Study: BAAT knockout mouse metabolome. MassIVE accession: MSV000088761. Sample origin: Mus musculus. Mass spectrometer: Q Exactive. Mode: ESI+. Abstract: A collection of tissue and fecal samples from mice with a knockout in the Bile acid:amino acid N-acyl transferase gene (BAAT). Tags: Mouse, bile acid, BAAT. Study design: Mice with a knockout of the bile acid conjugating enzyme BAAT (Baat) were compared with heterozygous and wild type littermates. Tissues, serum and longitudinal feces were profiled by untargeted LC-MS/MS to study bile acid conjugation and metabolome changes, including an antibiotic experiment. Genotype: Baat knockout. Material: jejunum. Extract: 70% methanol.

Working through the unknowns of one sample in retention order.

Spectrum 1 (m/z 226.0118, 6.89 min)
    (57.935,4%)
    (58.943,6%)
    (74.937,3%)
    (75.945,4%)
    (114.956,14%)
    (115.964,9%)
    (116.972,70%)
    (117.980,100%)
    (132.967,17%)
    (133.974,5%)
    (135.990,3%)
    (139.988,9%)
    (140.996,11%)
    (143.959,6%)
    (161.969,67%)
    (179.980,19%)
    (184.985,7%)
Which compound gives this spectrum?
Likely inorganic or metal-containing ion. Estimated probability 0.80.

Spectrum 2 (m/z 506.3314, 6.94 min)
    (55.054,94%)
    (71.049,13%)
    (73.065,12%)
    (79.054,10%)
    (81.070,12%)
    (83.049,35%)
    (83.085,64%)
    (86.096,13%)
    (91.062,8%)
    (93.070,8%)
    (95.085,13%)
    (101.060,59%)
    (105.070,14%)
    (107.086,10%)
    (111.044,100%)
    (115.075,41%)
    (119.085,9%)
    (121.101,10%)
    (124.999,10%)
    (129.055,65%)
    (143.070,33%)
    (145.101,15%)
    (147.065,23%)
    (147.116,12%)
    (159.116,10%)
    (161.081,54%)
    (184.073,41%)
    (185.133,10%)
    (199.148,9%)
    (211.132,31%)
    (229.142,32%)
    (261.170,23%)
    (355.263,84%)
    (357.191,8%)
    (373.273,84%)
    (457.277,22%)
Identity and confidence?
Tentative formulas, best first: C25H48NO9+, score 0.78. Assuming C25H48NO9+: assigned ions: 373.273 C24H37O3+, 355.263 C24H35O2+, 261.170 C13H25O5+, 229.142 C12H21O4+, 211.132 C12H19O3+, 199.148 C15H19+, 185.133 C14H17+, 161.081 C7H13O4+, 159.116 C12H15+, 147.116 C11H15+, 147.065 C6H11O4+, 145.101 C11H13+, 143.070 C7H11O3+, 129.055 C6H9O3+, 121.101 C9H13+, 119.085 C9H11+, 115.075 C6H11O2+, 111.044 C6H7O2+, 107.086 C8H11+, 105.070 C8H9+, 101.060 C5H9O2+, 95.085 C7H11+, 93.070 C7H9+, 83.085 C6H11+, 83.049 C5H7O+, 81.070 C6H9+, 79.054 C6H7+, 73.065 C4H9O+, 71.049 C4H7O+, 55.054 C4H7+. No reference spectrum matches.

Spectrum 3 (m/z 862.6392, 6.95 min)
    (55.055,4%) = C4H7+
    (81.070,7%) = C6H9+
    (91.062,3%)
    (93.070,3%)
    (95.086,6%) = C7H11+
    (105.070,5%) = C8H9+
    (107.086,6%) = C8H11+
    (109.101,5%) = C8H13+
    (115.076,7%) = C6H11O2+
    (119.086,6%) = C9H11+
    (121.102,4%) = C9H13+
    (131.085,3%)
    (133.102,6%) = C10H13+
    (145.102,5%) = C11H13+
    (147.117,6%) = C11H15+
    (157.102,4%) = C12H13+
    (159.117,7%) = C12H15+
    (185.133,5%) = C14H17+
    (187.149,3%)
    (199.149,6%) = C15H19+
    (201.164,3%)
    (209.132,5%) = C16H17+
    (213.163,8%) = C16H21+
    (227.143,7%) = C16H19O+
    (227.180,3%)
    (319.242,9%) = C24H31+
    (337.254,6%) = C24H33O+
    (369.278,79%) = C25H37O2+
    (387.288,100%) = C25H39O3+
    (405.299,18%) = C25H41O4+
    (423.309,7%) = C25H43O5+
    (440.335,18%) = C25H46NO5+
What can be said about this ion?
[2M+NH4]+ of C25H42O5; a weak lead is Cholic Acid, Methyl Ester, COC(=O)CCC(C)C1CCC2C3C(O)CC4CC(O)CCC4(C)C3CC(O)C12C or something close to it. Likely class: Steroids and steroid derivatives. Another ion of the same compound would help confirm this. Estimated probability 0.63.

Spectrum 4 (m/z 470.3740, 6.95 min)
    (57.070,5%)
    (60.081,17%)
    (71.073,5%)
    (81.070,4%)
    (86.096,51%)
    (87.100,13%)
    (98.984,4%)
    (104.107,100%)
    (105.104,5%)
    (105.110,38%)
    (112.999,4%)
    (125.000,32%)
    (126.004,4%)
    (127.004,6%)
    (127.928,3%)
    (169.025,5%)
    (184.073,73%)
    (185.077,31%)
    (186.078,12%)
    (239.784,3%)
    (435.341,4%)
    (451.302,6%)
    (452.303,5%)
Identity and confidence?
Small ions: 104.107 C5H14NO+, 86.096 C5H12N+, 60.081 C3H10N+, 57.070 C4H9+. No confident formula. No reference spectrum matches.

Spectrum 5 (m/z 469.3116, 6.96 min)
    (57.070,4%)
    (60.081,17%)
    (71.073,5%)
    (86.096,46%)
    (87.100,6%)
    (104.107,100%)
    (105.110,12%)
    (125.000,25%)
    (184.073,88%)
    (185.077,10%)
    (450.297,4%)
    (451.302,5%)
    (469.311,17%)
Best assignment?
Best ion formula, uncertain: C22H47NO7P+. What was isolated is the M+1 isotope of that ion. Estimated probability 0.88.

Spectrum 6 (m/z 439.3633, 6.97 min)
    (55.030,2%)
    (55.054,7%) = C4H7+
    (57.034,2%) = C3H5O+
    (60.056,7%)
    (67.054,4%) = C5H7+
    (69.070,6%) = C5H9+
    (70.065,45%) = C4H8N+
    (71.049,5%) = C4H7O+
    (72.081,5%) = C4H10N+
    (74.024,1%)
    (81.070,4%) = C6H9+
    (83.085,4%) = C6H11+
    (91.068,3%)
    (93.070,2%) = C7H9+
    (95.085,6%) = C7H11+
    (97.101,3%) = C7H13+
    (109.101,3%) = C8H13+
    (112.087,13%) = C5H10N3+
    (114.102,2%) = C5H12N3+
    (115.086,7%) = C5H11N2O+
    (116.071,12%) = C5H10NO2+
    (121.101,2%) = C9H13+
    (130.097,3%) = C5H12N3O+
    (158.092,22%) = C6H12N3O2+
    (175.119,11%) = C6H15N4O2+
    (185.132,2%) = C14H17+
    (210.761,2%)
    (210.970,2%)
    (237.057,2%)
    (301.361,2%)
    (369.280,3%)
    (380.315,7%) = C23H42NO3+
    (422.337,3%) = C24H44N3O3+
    (439.363,100%) = C24H47N4O3+ (precursor)
What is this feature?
Tentatively the lipid FA 18:1 amide of arginine (C24H46N4O3, [M+H]+). Estimated probability 0.52.

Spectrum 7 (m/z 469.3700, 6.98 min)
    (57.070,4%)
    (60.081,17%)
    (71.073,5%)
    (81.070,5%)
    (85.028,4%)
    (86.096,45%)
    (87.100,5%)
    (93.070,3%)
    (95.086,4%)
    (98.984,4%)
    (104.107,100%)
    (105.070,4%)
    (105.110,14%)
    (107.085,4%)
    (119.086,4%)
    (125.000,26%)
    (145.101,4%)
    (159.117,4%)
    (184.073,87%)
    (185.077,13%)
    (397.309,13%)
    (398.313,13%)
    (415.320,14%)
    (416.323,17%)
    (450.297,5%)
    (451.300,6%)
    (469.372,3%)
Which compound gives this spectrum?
Small ions: 104.107 C5H14NO+, 86.096 C5H12N+, 60.081 C3H10N+. No confident formula. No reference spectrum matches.

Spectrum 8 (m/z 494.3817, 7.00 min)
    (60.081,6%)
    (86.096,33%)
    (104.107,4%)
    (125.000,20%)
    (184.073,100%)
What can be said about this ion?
Small ions: 86.096 C5H12N+, 60.081 C3H10N+. No confident formula. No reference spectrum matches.

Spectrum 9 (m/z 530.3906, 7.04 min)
    (51.984,5%)
    (58.021,4%)
    (75.067,4%)
    (84.044,38%) = C4H6NO+
    (101.071,12%) = C4H9N2O+
    (102.055,6%) = C4H8NO2+
    (116.087,4%)
    (130.050,67%) = C5H8NO3+
    (147.076,100%) = C5H11N2O3+
    (184.060,6%) = C8H10NO4+
    (199.149,5%)
    (201.087,12%) = C8H13N2O4+
    (218.113,60%) = C8H16N3O4+
    (313.274,10%) = C19H37O3+
    (339.262,6%)
    (467.319,7%)
What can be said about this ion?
Best ion formula, uncertain: C26H52N5O6+. Likely class: Carboxylic acids and derivatives. Estimated probability 0.63.

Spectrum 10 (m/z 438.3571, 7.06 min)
    (57.034,14%) = C3H5O+
    (67.054,6%) = C5H7+
    (81.070,11%) = C6H9+
    (91.054,6%) = C7H7+
    (93.070,10%) = C7H9+
    (95.085,14%) = C7H11+
    (105.070,11%) = C8H9+
    (107.086,13%) = C8H11+
    (109.101,6%) = C8H13+
    (113.096,27%) = C7H13O+
    (119.085,12%) = C9H11+
    (121.101,8%) = C9H13+
    (131.085,7%) = C10H11+
    (133.101,8%) = C10H13+
    (143.085,5%) = C11H11+
    (145.101,19%) = C11H13+
    (147.117,12%) = C11H15+
    (157.101,6%) = C12H13+
    (159.117,10%) = C12H15+
    (161.133,10%) = C12H17+
    (171.116,9%) = C13H15+
    (173.132,9%) = C13H17+
    (185.132,9%) = C14H17+
    (187.148,12%) = C14H19+
    (199.148,10%) = C15H19+
    (201.163,8%) = C15H21+
    (213.163,13%) = C16H21+
    (227.178,6%)
    (239.179,9%) = C18H23+
    (241.194,8%)
    (279.211,5%)
    (295.241,9%)
    (349.288,32%) = C26H37+
    (367.299,100%) = C26H39O+
    (385.310,86%) = C26H41O2+
    (403.321,8%) = C26H43O3+
Annotation?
[M+NH4]+ of C26H44O4; a weak lead is CCC(=O)CCC(C)C1CCC2C3C(O)CC4CC(O)CCC4(C)C3CC(O)C12C or something close to it. Estimated probability 0.51.
Candidates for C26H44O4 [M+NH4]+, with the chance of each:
  CCC(=O)CCC(C)C1CCC2C3C(O)CC4CC(O)CCC4(C)C3CC(O)C12C, p=40%
  CC(C=O)CC(C)C1CCC2C3C(O)C(C)C4CC(O)CCC4(C)C3CC(O)C12C, p=7%
  CC(=O)CCC(C)C1CCC2C3C(O)CC4(C)CC(O)CCC4(C)C3CC(O)C12C, p=4%
  CCC(=O)CCC(C)C1CCC2C3CC(O)C4CC(O)CCC4(C)C3CC(O)C12C, p=4%
  something else, p=45%

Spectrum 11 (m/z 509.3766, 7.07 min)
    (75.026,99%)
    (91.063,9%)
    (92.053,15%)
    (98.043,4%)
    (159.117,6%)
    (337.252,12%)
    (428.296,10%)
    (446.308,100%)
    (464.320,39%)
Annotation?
Mass differences fit C2H7N to 464.320. Tentative formulas, best first: C29H53N2O3S+, score 0.57. Top candidate: [M+H]+ of C29H52N2O3S. Assuming C29H53N2O3S+: fragment formulas: 464.320 C27H46NO3S+, 446.308 C27H44NO2S+, 428.296 C27H42NOS+, 337.252 C16H37N2O3S+, 159.117 C12H15+, 92.053 C3H10NS+, 75.026 C3H7S+. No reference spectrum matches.

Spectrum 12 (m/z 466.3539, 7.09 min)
    (67.054,17%) = C5H7+
    (75.026,100%)
    (81.070,34%) = C6H9+
    (91.054,14%) = C7H7+
    (91.062,12%)
    (92.053,22%)
    (93.070,24%) = C7H9+
    (95.085,34%) = C7H11+
    (105.070,24%) = C8H9+
    (107.085,34%) = C8H11+
    (109.101,19%) = C8H13+
    (113.096,15%) = C7H13O+
    (119.086,16%) = C9H11+
    (121.101,26%) = C9H13+
    (131.086,13%) = C10H11+
    (133.101,17%) = C10H13+
    (135.117,19%) = C10H15+
    (145.101,16%) = C11H13+
    (147.116,27%) = C11H15+
    (149.132,11%) = C11H17+
    (157.101,11%) = C12H13+
    (159.117,28%) = C12H15+
    (161.133,21%) = C12H17+
    (171.118,15%) = C13H15+
    (175.147,12%)
    (185.133,11%) = C14H17+
    (187.148,13%) = C14H19+
    (201.163,11%) = C15H21+
    (213.162,16%)
    (215.180,14%)
    (255.210,11%) = C19H27+
    (349.288,20%) = C26H37+
    (367.298,42%) = C26H39O+
    (385.311,37%) = C26H41O2+
    (413.304,74%) = C27H41O3+
    (430.313,61%)
Which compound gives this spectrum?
C27H48NO5+; most likely C27H44O5 as [M+NH4]+. No structure assigned. This scan alone may not settle the call. Estimated probability 0.76.

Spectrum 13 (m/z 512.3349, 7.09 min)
    (57.034,3%)
    (60.081,16%) = C3H10N+
    (71.073,4%)
    (75.026,19%)
    (86.096,37%) = C5H12N+
    (95.086,4%)
    (98.984,4%)
    (104.107,100%) = C5H14NO+
    (125.000,24%) = C2H6O4P+
    (133.101,3%)
    (184.073,52%) = C5H15NO4P+
    (430.312,10%)
    (431.316,10%)
    (449.329,3%)
    (467.340,4%)
    (494.325,6%) = C24H49NO7P+
    (512.334,41%) = C24H51NO8P+ (precursor)
What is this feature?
C24H51NO8P+; most likely C24H50NO8P as [M+H]+. No structure assigned. Likely class: Glycerophospholipids. Estimated probability 0.76.

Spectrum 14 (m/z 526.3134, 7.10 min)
    (57.034,6%) = C3H5O+
    (57.070,40%) = C4H9+
    (58.973,4%)
    (60.045,10%) = C2H6NO+
    (67.054,4%) = C5H7+
    (69.070,9%) = C5H9+
    (71.085,18%) = C5H11+
    (77.895,4%)
    (78.873,4%)
    (81.070,7%) = C6H9+
    (83.085,6%) = C6H11+
    (85.101,12%) = C6H13+
    (87.079,5%)
    (88.039,69%) = C3H6NO2+
    (95.086,8%) = C7H11+
    (97.101,6%) = C7H13+
    (98.984,34%) = H4O4P+
    (106.050,32%) = C3H8NO3+
    (109.101,9%) = C8H13+
    (155.010,27%) = C3H8O5P+
    (194.827,5%)
    (267.266,5%)
    (303.764,5%)
    (337.272,5%) = C21H37O3+
    (341.304,100%) = C21H41O3+
    (354.301,6%) = C21H40NO3+
    (395.289,4%)
    (421.272,22%) = C21H42O6P+
Identity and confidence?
Tentatively the lipid LPS 18:0 (C24H48NO9P, [M+H]+). Estimated probability 0.69.

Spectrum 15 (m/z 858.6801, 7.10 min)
    (57.034,22%) = C3H5O+
    (79.054,8%) = C6H7+
    (81.070,12%) = C6H9+
    (93.070,10%) = C7H9+
    (95.085,18%) = C7H11+
    (105.070,13%) = C8H9+
    (107.085,10%) = C8H11+
    (109.101,8%) = C8H13+
    (113.096,38%) = C7H13O+
    (119.085,14%) = C9H11+
    (121.101,11%) = C9H13+
    (133.101,15%) = C10H13+
    (135.116,10%) = C10H15+
    (145.101,20%) = C11H13+
    (147.117,14%) = C11H15+
    (157.101,14%) = C12H13+
    (159.117,17%) = C12H15+
    (161.132,10%) = C12H17+
    (169.101,8%) = C13H13+
    (171.117,12%) = C13H15+
    (173.133,9%) = C13H17+
    (183.116,13%) = C14H15+
    (185.133,12%) = C14H17+
    (187.148,17%) = C14H19+
    (199.148,8%) = C15H19+
    (201.164,10%) = C15H21+
    (213.163,21%) = C16H21+
    (215.178,8%) = C16H23+
    (227.179,14%) = C17H23+
    (239.179,17%) = C18H23+
    (295.242,16%) = C22H31+
    (349.288,48%) = C26H37+
    (367.299,100%) = C26H39O+
    (385.309,96%) = C26H41O2+
    (403.321,24%) = C26H43O3+
    (438.358,14%) = C26H48NO4+
Annotation?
[2M+NH4]+ of C26H44O4; a weak lead is CCC(=O)CCC(C)C1CCC2C3C(O)CC4CC(O)CCC4(C)C3CC(O)C12C or something close to it. Likely class: Steroids and steroid derivatives. Another ion of the same compound would help confirm this. Estimated probability 0.50.
